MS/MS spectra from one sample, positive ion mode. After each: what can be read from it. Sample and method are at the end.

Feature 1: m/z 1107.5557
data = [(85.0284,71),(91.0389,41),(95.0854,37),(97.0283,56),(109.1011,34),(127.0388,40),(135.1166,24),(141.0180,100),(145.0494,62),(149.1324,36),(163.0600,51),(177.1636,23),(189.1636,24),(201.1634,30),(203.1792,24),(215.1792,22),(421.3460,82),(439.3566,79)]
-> [M+H]+ of C53H86O24; a weak lead is CC1(C)CC2C3=CCC4C5(C)CCC(OC6OC(C(=O)O)C(O)C(O)C6OC6OC(CO)C(O)C(O)C6OC6OC(CO)C(O)C(O)C6O)C(C)(CO)C5CCC4(C)C3(C)CCC2(C)C(OC2OCC(O)C(O)C2O)C1O or something close to it. Likely class: Prenol lipids. Estimated probability 0.53. Retention time: 3.1 min.
Structure candidates for C53H86O24 [M+H]+, most likely first: Soyasaponin A2, CC1(C)CC2C3=CCC4C5(C)CCC(OC6OC(C(=O)O)C(O)C(O)C6OC6OC(CO)C(O)C(O)C6O)C(C)(CO)C5CCC4(C)C3(C)CCC2(C)C(OC2OCC(O)C(OC3OC(CO)C(O)C(O)C3O)C2O)C1O 0.30; CC1(C)CC2C3=CCC4C5(C)CCC(OC6OC(C(=O)O)C(O)C(O)C6OC6OC(CO)C(O)C(O)C6O)C(C)(CO)C5CCC4(C)C3(C)CCC2(C)C(OC2OCC(O)C(O)C2OC2OC(CO)C(O)C(O)C2O)C1O 0.12; CC1(C)CC2C3=CCC4C5(C)CCC(OC6OC(C(=O)O)C(O)C(O)C6OC6OC(CO)C(O)C(O)C6OC6OC(CO)C(O)C(O)C6O)C(C)(CO)C5CCC4(C)C3(C)CCC2(C)C(OC2OCC(O)C(O)C2O)C1O 0.06; CC1(C)CC(O)C2(CO)C(O)CC3(C)C(=CCC4C5(C)CCC(OC6OC(C(=O)O)C(O)C(OC7OCC(O)C(O)C7OC7OC(CO)C(O)C(O)C7O)C6OC6OC(CO)C(O)C(O)C6O)C(C)(C)C5CCC43C)C2C1 0.06; other 0.46

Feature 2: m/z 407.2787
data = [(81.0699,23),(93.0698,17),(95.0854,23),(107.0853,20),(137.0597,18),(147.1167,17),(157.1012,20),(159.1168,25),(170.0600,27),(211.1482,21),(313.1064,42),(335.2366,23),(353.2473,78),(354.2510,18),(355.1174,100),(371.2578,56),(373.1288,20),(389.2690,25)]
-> Ion C24H39O5+, likely [M+H]+ of C24H38O5; structure open. Estimated probability 0.76. Retention time: 3.0 min.

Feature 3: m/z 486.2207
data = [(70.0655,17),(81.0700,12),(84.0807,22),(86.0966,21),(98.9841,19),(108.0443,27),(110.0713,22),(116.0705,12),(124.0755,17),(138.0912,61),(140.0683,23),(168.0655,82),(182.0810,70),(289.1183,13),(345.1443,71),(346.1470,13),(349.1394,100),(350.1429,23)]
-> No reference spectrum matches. Formula: undetermined. By mass alone: 116.0705 C5H10NO2+, 86.0966 C5H12N+, 84.0807 C5H10N+, 81.0700 C6H9+, 70.0655 C4H8N+. Often a marker: 86.0966 (leucine or isoleucine immonium), 84.0807 (lysine or pipecolate immonium), 70.0655 (proline immonium); isomers are possible. Retention time: 3.0 min.

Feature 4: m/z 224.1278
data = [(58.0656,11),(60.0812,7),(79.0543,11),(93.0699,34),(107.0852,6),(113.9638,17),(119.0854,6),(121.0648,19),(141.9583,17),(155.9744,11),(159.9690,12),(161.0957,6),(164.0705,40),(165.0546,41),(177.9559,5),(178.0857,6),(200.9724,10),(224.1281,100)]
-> Ion formula C12H18NO3+; adduct and structure open. This scan alone may not settle the call. Estimated probability 0.96. Retention time: 2.9 min.

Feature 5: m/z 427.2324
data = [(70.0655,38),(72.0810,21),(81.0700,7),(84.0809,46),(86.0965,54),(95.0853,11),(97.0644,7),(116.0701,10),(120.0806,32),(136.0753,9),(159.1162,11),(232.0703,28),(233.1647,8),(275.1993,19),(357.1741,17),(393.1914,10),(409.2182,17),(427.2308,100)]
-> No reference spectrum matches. Formula candidates: C23H31N4O4+ (score 0.21, explains 90%). By mass alone: 159.1162 C12H15+, 120.0806 C8H10N+, 116.0701 C5H10NO2+, 95.0853 C7H11+, 86.0965 C5H12N+, 84.0809 C5H10N+, 72.0810 C4H10N+, 70.0655 C4H8N+. Often a marker: 120.0806 (phenylalanine immonium), 86.0965 (leucine or isoleucine immonium), 84.0809 (lysine or pipecolate immonium); isomers are possible. Retention time: 2.9 min.

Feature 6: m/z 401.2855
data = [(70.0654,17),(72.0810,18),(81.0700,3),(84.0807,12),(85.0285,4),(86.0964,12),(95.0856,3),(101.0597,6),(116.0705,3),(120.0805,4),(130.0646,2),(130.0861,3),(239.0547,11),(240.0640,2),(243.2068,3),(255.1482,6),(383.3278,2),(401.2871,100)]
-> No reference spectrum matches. Formula: undetermined. By mass alone: 120.0805 C8H10N+, 95.0856 C7H11+, 86.0964 C5H12N+, 85.0285 C4H5O2+, 84.0807 C5H10N+, 81.0700 C6H9+, 72.0810 C4H10N+, 70.0654 C4H8N+. Often a marker: 120.0805 (phenylalanine immonium), 86.0964 (leucine or isoleucine immonium), 84.0807 (lysine or pipecolate immonium); isomers are possible. Retention time: 3.0 min.

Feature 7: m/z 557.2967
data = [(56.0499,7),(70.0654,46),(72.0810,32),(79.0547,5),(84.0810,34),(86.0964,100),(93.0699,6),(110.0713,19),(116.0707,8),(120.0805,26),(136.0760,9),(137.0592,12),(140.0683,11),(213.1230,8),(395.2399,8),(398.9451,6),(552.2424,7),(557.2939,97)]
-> Best ion formula, uncertain: C27H42N4NaO7+. Another ion of the same compound would help confirm this. Estimated probability 0.71. Retention time: 2.9 min.

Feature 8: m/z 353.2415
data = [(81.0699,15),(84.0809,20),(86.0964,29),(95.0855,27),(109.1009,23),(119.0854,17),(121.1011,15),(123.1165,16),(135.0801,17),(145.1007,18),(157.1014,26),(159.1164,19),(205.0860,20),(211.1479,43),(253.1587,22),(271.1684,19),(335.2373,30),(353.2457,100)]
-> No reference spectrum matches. Formula: undetermined. By mass alone: 159.1164 C12H15+, 145.1007 C11H13+, 123.1165 C9H15+, 119.0854 C9H11+, 109.1009 C8H13+, 95.0855 C7H11+, 86.0964 C5H12N+, 84.0809 C5H10N+. Often a marker: 86.0964 (leucine or isoleucine immonium), 84.0809 (lysine or pipecolate immonium); isomers are possible. Retention time: 3.0 min.

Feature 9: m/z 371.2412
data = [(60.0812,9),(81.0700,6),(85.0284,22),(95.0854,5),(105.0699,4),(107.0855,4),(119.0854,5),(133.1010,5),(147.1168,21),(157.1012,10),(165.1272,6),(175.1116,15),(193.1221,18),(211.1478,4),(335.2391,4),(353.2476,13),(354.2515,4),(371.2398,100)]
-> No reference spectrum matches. Formula: undetermined. By mass alone: 157.1012 C12H13+, 147.1168 C11H15+, 133.1010 C10H13+, 119.0854 C9H11+, 95.0854 C7H11+, 85.0284 C4H5O2+, 81.0700 C6H9+, 60.0812 C3H10N+. Often a marker: 85.0284 (the acylcarnitine marker); isomers are possible. Retention time: 3.0 min.

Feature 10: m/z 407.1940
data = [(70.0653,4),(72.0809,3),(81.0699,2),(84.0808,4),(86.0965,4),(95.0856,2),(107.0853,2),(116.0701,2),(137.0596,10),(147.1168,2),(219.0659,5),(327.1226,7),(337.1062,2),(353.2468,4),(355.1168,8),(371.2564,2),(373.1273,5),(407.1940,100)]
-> Ion C22H28N2NaO4+, likely [M+Na]+ of C22H28N2O4; structure open. Another ion of the same compound would help confirm this. Estimated probability 0.78. Retention time: 3.0 min.

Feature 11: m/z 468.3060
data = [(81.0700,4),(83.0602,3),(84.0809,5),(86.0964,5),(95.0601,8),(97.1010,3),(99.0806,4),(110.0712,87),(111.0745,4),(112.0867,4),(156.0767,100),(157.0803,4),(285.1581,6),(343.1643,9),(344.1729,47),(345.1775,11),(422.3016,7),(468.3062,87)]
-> Ion C24H42N3O6+, likely [M+H]+ of C24H41N3O6; structure open. This scan alone may not settle the call. Estimated probability 0.87. Retention time: 3.0 min.

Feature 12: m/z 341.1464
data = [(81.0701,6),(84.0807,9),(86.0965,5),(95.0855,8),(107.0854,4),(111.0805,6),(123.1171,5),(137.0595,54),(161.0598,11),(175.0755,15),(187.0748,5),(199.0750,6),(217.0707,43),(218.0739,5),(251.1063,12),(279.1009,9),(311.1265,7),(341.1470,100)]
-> Best ion formula, uncertain: C17H22N2NaO4+. Another ion of the same compound would help confirm this. Estimated probability 0.81. Retention time: 3.0 min.

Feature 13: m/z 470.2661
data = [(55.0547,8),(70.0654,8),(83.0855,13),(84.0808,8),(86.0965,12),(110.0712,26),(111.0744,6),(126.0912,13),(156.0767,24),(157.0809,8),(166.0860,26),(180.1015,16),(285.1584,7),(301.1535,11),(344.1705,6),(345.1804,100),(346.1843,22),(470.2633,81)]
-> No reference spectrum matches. Formula: undetermined. By mass alone: 86.0965 C5H12N+, 84.0808 C5H10N+, 83.0855 C6H11+, 70.0654 C4H8N+, 55.0547 C4H7+. Retention time: 3.0 min.

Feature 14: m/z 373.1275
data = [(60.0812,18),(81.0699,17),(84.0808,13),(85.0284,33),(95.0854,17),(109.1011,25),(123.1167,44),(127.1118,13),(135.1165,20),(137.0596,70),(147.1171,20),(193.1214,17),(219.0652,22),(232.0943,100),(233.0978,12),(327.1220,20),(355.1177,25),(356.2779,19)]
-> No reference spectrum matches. Formula: undetermined. Neutral losses: H2O to 355.1177, CH2O2 to 327.1220. By mass alone: 147.1171 C11H15+, 135.1165 C10H15+, 123.1167 C9H15+, 109.1011 C8H13+, 95.0854 C7H11+, 85.0284 C4H5O2+, 81.0699 C6H9+, 60.0812 C3H10N+. Often a marker: 85.0284 (the acylcarnitine marker); isomers are possible. Retention time: 2.9 min.

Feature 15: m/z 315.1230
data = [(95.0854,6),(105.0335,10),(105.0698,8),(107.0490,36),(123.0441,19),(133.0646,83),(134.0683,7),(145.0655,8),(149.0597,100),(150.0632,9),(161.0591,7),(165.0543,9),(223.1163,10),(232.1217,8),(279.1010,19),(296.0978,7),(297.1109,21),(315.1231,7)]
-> [M+H]+ of C18H18O5; a weak lead is 6-Hydroxyenterolactone, O=C1OCC(Cc2cccc(O)c2)C1Cc1cc(O)ccc1O or something close to it. Likely class: Furanoid lignans. Estimated probability 0.52. Retention time: 3.0 min.
Structure candidates for C18H18O5 [M+H]+, most likely first: 5-Hydroxyenterolactone, O=C1OCC(Cc2cccc(O)c2)C1Cc1cc(O)cc(O)c1 0.26; 4'-Hydroxyenterolactone, O=C1OCC(Cc2ccc(O)c(O)c2)C1Cc1cccc(O)c1 0.10; 4-Hydroxyenterolactone, O=C1OCC(Cc2cccc(O)c2)C1Cc1ccc(O)c(O)c1 0.08; 6'-Hydroxyenterolactone, O=C1OCC(Cc2cc(O)ccc2O)C1Cc1cccc(O)c1 0.04; 6-Hydroxyenterolactone, O=C1OCC(Cc2cccc(O)c2)C1Cc1cc(O)ccc1O 0.04; other 0.48

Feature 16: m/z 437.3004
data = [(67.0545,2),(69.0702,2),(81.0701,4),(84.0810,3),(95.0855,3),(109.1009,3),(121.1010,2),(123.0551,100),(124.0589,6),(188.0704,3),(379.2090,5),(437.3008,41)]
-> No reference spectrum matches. Formula candidates: C24H41N2O5+ (score 0.51, explains 85%). Retention time: 3.0 min.

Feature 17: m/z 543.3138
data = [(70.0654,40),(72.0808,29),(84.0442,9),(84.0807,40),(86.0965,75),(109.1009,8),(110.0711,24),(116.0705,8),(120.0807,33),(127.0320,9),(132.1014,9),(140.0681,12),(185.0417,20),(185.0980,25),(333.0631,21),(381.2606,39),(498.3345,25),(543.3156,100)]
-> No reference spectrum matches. Formula: undetermined. Neutral losses: C6H10O5 to 381.2606. By mass alone: 120.0807 C8H10N+, 110.0711 C5H8N3+, 109.1009 C8H13+, 86.0965 C5H12N+, 84.0807 C5H10N+, 84.0442 C4H6NO+, 72.0808 C4H10N+, 70.0654 C4H8N+. Often a marker: 120.0807 (phenylalanine immonium), 110.0711 (histidine immonium), 86.0965 (leucine or isoleucine immonium); isomers are possible. Retention time: 3.0 min.

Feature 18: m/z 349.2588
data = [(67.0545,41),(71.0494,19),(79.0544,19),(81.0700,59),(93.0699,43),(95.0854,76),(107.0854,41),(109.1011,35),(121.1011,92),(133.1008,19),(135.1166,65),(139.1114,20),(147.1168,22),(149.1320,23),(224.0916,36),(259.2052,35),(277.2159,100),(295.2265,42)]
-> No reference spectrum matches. Formula candidates: C19H33N4O2+ (score 0.16, explains 92%). Neutral losses: 3 H2O to 295.2265. By mass alone: 135.1166 C10H15+, 121.1011 C9H13+, 109.1011 C8H13+, 107.0854 C8H11+, 95.0854 C7H11+, 93.0699 C7H9+, 81.0700 C6H9+, 67.0545 C5H7+. Retention time: 3.0 min.

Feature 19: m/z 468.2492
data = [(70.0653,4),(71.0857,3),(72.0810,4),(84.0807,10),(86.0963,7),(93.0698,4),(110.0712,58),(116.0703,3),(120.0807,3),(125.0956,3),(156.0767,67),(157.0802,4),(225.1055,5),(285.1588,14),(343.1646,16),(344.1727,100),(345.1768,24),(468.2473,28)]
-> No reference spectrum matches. Formula: undetermined. By mass alone: 86.0963 C5H12N+, 84.0807 C5H10N+. Retention time: 3.0 min.

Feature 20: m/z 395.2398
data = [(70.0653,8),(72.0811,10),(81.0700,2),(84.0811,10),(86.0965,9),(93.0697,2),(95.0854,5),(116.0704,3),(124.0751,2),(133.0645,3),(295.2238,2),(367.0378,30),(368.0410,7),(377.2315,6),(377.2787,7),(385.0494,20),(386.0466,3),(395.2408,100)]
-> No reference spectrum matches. Formula: undetermined. By mass alone: 116.0704 C5H10NO2+, 95.0854 C7H11+, 93.0697 C7H9+, 86.0965 C5H12N+, 84.0811 C5H10N+, 81.0700 C6H9+, 72.0811 C4H10N+, 70.0653 C4H8N+. Often a marker: 86.0965 (leucine or isoleucine immonium), 84.0811 (lysine or pipecolate immonium), 70.0653 (proline immonium); isomers are possible. Retention time: 3.0 min.

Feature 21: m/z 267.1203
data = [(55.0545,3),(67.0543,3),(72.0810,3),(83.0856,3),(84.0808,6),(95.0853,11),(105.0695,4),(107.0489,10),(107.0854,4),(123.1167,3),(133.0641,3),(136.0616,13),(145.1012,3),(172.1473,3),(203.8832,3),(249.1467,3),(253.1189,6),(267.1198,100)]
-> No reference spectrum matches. Formula: undetermined. By mass alone: 123.1167 C9H15+, 107.0854 C8H11+, 105.0695 C8H9+, 95.0853 C7H11+, 84.0808 C5H10N+, 83.0856 C6H11+, 72.0810 C4H10N+, 55.0545 C4H7+. Often a marker: 84.0808 (lysine or pipecolate immonium); isomers are possible. Retention time: 3.0 min.

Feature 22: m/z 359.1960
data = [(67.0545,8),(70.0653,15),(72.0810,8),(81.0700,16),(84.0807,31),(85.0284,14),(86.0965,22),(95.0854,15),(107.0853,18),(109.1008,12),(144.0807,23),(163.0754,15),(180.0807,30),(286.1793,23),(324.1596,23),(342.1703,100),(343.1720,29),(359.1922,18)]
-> Ion C20H27N2O4+, likely [M+H]+ of C20H26N2O4; structure open. Estimated probability 0.76. Retention time: 3.0 min.
Structure candidates for C20H26N2O4 [M+H]+, most likely first: O=C(O)CCCCCCCC1NC(C(=O)O)Cc2c1[nH]c1ccccc21 (in silico) 0.17; other 0.83

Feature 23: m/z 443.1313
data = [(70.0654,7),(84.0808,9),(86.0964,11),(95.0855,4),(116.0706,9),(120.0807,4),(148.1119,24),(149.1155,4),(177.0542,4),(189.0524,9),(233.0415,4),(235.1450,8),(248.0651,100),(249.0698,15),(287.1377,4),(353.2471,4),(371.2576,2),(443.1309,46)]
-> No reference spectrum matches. Formula: undetermined. By mass alone: 148.1119 C10H14N+, 116.0706 C5H10NO2+, 86.0964 C5H12N+, 84.0808 C5H10N+, 70.0654 C4H8N+. Retention time: 3.0 min.

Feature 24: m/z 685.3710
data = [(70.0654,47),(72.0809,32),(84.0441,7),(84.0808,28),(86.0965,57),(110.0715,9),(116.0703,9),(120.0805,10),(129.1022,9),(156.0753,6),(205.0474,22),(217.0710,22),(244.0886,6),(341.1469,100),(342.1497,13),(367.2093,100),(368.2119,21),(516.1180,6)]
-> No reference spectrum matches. Formula: undetermined. By mass alone: 120.0805 C8H10N+, 116.0703 C5H10NO2+, 86.0965 C5H12N+, 84.0808 C5H10N+, 84.0441 C4H6NO+, 72.0809 C4H10N+, 70.0654 C4H8N+. Often a marker: 86.0965 (leucine or isoleucine immonium), 84.0808 (lysine or pipecolate immonium), 70.0654 (proline immonium); isomers are possible. Retention time: 3.0 min.

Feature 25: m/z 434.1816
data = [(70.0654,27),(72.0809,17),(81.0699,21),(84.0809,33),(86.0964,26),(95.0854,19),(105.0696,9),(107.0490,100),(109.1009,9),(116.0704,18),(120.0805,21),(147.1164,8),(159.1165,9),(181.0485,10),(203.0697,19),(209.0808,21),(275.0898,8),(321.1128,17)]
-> Ion formula C22H28NO8+; adduct and structure open. This scan alone may not settle the call. Estimated probability 0.94. Retention time: 3.0 min.

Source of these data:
Source: Mus musculus
Mass spectrometer: Q Exactive
Study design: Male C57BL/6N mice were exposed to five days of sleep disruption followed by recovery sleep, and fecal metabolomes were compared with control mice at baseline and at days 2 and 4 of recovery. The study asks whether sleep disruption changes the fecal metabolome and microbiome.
Method: C18 UHPLC, Q Exactive, positive mode
Material: feces
Strain: C57BL/6N
Title: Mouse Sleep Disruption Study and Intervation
